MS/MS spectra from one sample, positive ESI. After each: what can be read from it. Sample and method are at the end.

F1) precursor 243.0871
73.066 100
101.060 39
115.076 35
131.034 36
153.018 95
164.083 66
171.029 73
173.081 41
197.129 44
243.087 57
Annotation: By mass alone: 101.060 C5H9O2+, 73.066 C4H9O+. No confident formula. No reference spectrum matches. RT = 340 s

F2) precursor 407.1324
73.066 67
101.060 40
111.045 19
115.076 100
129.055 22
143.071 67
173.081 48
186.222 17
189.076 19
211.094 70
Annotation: By mass alone: 111.045 C6H7O2+, 101.060 C5H9O2+, 73.066 C4H9O+. Candidate ion formulas, none certain: C14H24N4O8P+ (score 0.23, explains 93%). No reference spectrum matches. RT = 340 s

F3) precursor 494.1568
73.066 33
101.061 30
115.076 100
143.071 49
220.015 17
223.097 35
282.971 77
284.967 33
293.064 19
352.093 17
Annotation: By mass alone: 101.061 C5H9O2+, 73.066 C4H9O+. No confident formula. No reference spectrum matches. RT = 340 s

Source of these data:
Species: Fusarium fujikuroi
Mass spectrometer: Q Exactive
Material: culture extract
Treatment: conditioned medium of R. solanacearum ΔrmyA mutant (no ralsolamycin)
Medium: high-nitrogen ICI medium (60 mM NH4NO3)
Data set: Fusarium
Tags: Co-Culture 10% ICI 100% ICI
MassIVE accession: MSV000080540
